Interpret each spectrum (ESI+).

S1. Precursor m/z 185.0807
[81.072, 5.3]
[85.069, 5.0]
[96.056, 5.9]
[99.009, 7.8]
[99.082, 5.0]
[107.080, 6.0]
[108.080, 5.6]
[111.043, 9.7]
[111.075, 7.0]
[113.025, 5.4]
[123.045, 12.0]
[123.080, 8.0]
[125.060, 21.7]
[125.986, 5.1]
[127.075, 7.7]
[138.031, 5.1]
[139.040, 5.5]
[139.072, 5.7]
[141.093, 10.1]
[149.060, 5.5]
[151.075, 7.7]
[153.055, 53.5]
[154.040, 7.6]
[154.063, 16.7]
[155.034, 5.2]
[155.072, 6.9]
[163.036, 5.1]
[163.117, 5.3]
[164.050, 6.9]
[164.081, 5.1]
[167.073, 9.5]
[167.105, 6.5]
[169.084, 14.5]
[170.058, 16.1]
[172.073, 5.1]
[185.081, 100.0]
Composition C9H13O4+; not identified further. May be an in-source fragment. Retention time: 2.6 min.

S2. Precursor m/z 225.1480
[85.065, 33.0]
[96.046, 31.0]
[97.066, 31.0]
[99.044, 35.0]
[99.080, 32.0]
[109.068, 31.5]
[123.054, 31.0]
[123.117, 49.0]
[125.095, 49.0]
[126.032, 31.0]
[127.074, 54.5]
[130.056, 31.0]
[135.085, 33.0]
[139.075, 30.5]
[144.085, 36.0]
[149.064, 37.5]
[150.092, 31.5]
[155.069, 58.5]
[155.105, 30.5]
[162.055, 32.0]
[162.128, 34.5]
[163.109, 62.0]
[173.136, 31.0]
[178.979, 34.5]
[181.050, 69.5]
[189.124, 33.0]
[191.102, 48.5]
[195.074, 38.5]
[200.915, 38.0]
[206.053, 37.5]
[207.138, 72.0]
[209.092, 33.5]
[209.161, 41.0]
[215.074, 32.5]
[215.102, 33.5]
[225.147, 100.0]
Tentative composition C13H21O3+. Some main peaks are unassigned, so the spectrum may be mixed. Retention time: 2.6 min.

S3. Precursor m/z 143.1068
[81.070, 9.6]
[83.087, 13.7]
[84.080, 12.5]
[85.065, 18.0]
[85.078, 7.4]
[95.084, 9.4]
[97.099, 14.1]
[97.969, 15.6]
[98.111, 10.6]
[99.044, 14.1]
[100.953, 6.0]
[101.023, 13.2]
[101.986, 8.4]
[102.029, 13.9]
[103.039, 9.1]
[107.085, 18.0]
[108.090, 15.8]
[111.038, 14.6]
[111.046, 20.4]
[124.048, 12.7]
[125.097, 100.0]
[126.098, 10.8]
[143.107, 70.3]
Losses from the precursor: H2O to 125.097, 2 H2O to 107.085. By mass alone: 125.097 C8H13O+, 81.070 C6H9+. Formula: undetermined. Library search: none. Retention time: 2.7 min.

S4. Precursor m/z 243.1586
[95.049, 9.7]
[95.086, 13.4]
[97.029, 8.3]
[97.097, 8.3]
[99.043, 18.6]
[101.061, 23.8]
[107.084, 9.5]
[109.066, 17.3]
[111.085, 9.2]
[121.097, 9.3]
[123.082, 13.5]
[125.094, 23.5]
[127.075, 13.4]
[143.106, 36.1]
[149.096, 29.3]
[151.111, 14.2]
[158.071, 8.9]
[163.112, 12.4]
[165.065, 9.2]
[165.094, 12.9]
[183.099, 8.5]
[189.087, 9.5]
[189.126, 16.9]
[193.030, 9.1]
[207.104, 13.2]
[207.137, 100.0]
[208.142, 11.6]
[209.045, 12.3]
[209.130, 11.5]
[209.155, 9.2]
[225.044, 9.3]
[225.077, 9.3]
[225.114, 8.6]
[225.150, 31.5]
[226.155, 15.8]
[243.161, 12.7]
Tentative composition C13H23O4+. A better scan would help confirm this. Confidence 0.80. Retention time: 2.8 min.
Peak assignments: 95.049: C6H7O+; 95.086: C7H11+; 97.029: C5H5O2+; 109.066: C7H9O+; 127.075: C7H11O2+; 143.106: C8H15O2+; 149.096: C10H13O+ loss of C3H10O3; 163.112: C11H15O+ loss of C2H8O3; 207.137: C13H19O2+ loss of 2 H2O; 243.161: C13H23O4+ (precursor)

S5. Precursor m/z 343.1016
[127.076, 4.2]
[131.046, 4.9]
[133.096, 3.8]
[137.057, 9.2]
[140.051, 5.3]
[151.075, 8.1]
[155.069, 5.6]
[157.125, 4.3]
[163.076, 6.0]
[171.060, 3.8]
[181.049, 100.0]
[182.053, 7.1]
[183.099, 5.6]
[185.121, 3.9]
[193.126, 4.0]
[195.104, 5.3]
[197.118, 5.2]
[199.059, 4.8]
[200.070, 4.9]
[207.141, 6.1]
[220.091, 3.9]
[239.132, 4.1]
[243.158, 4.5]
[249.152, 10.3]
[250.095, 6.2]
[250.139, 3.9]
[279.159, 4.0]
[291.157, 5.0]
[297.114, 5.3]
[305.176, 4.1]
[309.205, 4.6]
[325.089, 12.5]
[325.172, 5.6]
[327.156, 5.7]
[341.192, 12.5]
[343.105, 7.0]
Tentative composition C15H19O9+. A better scan would help confirm this. Confidence 0.76. Retention time: 3.1 min.
Peak assignments: 127.076: C7H11O2+; 151.075: C9H11O2+; 163.076: C10H11O2+; 181.049: C9H9O4+; 197.118: C11H17O3+; 199.059: C9H11O5+; 343.105: C15H19O9+ (precursor)

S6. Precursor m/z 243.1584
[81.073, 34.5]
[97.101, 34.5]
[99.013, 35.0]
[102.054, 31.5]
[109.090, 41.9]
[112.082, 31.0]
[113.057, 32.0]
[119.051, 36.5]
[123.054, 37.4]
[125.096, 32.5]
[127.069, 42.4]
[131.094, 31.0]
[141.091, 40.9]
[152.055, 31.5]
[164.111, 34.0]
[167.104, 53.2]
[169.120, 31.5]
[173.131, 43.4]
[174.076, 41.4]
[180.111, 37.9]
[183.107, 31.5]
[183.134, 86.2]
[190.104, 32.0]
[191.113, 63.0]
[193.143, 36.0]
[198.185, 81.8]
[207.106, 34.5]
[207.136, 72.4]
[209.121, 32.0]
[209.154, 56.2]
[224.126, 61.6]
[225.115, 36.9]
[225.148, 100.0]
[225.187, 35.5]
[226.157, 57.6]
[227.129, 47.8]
Tentative composition C13H23O4+. Some main peaks are unassigned, so the spectrum may be mixed. Retention time: 3.3 min.

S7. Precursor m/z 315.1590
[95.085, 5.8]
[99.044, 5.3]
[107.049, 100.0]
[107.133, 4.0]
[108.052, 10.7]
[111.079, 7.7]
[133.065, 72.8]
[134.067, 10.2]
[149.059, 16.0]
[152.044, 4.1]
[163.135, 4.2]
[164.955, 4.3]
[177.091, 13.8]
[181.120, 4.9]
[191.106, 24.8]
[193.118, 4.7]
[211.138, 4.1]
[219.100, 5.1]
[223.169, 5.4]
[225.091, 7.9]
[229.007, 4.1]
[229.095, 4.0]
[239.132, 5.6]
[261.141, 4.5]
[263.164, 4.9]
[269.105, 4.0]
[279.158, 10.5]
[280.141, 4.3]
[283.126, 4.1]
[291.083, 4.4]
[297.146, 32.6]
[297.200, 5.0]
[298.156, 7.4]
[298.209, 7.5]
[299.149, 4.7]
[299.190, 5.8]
Tentatively Platyphyllonol, O=C(CCc1ccc(O)cc1)CC(O)CCc1ccc(O)cc1 or a related isomer (C19H22O4, [M+H]+). Likely class: Diarylheptanoids. Confidence 0.65. Retention time: 3.4 min.
Chance of each structure for C19H22O4 [M+H]+: Platyphyllonol, O=C(CCc1ccc(O)cc1)CC(O)CCc1ccc(O)cc1: 0.34; not listed: 0.66
Peak assignments: 95.085: C7H11+; 99.044: C5H7O2+; 107.049: C7H7O+; 133.065: C9H9O+; 149.059: C9H9O2+; 177.091: C11H13O2+; 191.106: C12H15O2+; 225.091: C15H13O2+ loss of C4H10O2

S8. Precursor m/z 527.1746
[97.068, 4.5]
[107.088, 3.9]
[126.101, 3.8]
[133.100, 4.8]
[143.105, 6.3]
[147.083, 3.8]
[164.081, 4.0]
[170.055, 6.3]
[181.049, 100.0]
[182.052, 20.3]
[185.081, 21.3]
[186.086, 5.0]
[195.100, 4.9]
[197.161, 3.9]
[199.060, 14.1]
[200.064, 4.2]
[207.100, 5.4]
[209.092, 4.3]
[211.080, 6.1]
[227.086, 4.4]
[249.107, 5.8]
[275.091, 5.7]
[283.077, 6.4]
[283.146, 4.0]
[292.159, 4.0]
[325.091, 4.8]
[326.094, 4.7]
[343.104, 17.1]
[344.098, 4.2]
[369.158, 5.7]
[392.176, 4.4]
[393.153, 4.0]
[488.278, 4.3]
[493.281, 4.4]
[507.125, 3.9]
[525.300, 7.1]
Ion C24H31O13+, likely [M+H]+ of C24H30O13; structure open. Confidence 0.79. Retention time: 3.5 min.
Chance of each structure for C24H30O13 [M+H]+: COc1cc(C(=O)OCC2OC(Oc3cc(OC)c(OC)c(OC)c3)C(O)C(O)C2O)cc(OC)c1O: 0.20; not listed: 0.80
Peak assignments: 133.100: C10H13+; 181.049: C9H9O4+; 185.081: C9H13O4+; 195.100: C11H15O3+; 199.060: C9H11O5+; 207.100: C12H15O3+; 211.080: C7H15O7+; 227.086: C18H11+; 275.091: C15H15O5+; 283.077: C20H11O2+; 325.091: C15H17O8+; 343.104: C15H19O9+

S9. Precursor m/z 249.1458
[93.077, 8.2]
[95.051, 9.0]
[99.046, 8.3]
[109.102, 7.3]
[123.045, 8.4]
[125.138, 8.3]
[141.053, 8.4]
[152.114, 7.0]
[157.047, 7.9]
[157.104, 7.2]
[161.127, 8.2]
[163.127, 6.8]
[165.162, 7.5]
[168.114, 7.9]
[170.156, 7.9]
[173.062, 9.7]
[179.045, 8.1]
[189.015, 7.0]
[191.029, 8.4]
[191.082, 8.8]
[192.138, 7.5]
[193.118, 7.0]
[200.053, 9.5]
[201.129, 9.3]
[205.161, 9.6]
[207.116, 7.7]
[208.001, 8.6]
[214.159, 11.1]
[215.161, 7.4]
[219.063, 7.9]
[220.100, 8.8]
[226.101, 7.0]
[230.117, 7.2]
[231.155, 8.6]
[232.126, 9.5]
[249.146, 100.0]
Composition C13H22NaO3+; not identified further. This ion alone may not settle the call. Retention time: 3.7 min.

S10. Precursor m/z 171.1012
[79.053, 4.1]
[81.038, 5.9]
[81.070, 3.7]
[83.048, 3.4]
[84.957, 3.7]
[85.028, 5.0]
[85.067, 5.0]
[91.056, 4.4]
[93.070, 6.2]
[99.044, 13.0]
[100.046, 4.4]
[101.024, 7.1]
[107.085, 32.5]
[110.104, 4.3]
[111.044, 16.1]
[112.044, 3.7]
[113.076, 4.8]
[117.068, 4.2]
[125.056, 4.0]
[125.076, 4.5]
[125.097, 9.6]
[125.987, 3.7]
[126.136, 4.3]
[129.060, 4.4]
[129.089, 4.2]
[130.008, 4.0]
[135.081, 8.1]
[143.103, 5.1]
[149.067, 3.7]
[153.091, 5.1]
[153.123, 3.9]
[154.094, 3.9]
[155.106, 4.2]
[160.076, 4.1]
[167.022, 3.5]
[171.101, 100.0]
Composition C9H15O3+; not identified further. Retention time: 4.1 min.

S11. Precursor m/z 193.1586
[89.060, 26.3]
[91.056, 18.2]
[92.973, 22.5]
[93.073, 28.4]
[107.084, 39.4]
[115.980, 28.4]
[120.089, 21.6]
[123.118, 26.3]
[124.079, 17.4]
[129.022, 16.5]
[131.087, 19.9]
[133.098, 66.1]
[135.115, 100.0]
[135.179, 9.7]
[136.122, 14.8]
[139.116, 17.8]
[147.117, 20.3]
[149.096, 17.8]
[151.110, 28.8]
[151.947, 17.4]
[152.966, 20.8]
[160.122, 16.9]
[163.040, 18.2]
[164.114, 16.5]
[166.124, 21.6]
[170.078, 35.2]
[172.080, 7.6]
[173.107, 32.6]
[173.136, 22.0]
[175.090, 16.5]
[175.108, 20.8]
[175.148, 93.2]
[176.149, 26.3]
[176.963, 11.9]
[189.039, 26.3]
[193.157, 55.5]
Losses from the precursor: H2O to 175.148, C2H6O to 147.117. By mass alone: 147.117 C11H15+, 123.118 C9H15+. Formula: undetermined. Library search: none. Retention time: 4.1 min.

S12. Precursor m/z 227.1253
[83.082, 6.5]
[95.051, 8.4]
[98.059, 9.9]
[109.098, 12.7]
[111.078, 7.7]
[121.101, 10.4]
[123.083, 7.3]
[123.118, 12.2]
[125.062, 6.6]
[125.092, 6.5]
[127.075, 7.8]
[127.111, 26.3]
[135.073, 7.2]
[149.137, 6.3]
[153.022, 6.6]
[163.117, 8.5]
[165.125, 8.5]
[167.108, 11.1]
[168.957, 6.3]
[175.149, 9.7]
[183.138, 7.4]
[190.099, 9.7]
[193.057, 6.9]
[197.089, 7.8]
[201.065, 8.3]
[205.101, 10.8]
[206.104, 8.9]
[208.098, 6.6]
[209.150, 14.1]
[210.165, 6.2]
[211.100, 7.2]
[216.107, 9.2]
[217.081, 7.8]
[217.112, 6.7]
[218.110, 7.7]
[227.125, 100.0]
Tentative composition C10H20NaO4+. This ion alone may not settle the call. Retention time: 4.2 min.

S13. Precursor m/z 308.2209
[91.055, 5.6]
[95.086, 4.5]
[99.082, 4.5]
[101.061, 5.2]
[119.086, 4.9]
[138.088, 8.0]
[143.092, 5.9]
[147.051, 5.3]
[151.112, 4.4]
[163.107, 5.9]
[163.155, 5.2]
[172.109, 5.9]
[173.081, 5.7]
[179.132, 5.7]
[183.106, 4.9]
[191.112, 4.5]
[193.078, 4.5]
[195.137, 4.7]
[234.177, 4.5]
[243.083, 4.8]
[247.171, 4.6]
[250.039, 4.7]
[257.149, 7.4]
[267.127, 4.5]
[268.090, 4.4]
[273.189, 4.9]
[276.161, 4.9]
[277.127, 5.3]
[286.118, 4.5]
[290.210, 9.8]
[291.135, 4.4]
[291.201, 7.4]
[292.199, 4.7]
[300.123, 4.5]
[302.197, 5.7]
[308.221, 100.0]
Tentative composition C18H30NO3+. A better scan would help confirm this. Retention time: 4.2 min.

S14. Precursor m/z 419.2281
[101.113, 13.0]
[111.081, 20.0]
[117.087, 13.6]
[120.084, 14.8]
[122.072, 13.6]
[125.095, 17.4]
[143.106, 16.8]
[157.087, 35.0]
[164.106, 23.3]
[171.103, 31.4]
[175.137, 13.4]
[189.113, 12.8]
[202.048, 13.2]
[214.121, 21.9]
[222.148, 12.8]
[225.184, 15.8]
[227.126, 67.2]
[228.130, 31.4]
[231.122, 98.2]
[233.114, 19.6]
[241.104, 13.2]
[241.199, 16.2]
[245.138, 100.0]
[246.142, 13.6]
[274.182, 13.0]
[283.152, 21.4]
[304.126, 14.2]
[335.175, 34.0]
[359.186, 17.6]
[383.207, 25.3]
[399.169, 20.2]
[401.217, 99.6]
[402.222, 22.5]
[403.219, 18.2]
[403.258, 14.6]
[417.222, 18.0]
Tentative composition C20H35O9+. Retention time: 4.2 min.
Peak assignments: 111.081: C7H11O+; 122.072: C8H10O+•; 125.095: C8H13O+; 143.106: C8H15O2+; 157.087: C8H13O3+; 171.103: C9H15O3+; 189.113: C9H17O4+; 202.048: C8H10O6+•; 225.184: C14H25O2+; 231.122: C11H19O5+; 245.138: C12H21O5+; 283.152: C15H23O5+; 383.207: C20H31O7+ loss of 2 H2O; 401.217: C20H33O8+ loss of H2O

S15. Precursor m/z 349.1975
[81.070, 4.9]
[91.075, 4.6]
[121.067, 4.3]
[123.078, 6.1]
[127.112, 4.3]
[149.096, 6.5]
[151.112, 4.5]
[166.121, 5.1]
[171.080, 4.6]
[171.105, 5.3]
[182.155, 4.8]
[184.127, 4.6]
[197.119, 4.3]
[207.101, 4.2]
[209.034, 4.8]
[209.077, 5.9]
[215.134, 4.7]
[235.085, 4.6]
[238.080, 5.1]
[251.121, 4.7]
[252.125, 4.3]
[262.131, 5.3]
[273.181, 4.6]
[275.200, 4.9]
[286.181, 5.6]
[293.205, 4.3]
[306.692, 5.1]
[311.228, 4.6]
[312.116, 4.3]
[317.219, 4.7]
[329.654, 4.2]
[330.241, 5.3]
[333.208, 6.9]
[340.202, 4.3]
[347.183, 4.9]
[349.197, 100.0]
Tentative composition C18H30NaO5+. This spectrum alone may not be enough to confirm it. Retention time: 4.3 min.

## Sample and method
Species: Homo sapiens
Acquired on: maXis
This injection: material: skin of right hand
Title: Amazon urbanization skin and environmental samples
Keywords: Amazon, skin, environment, urbanization
Accession: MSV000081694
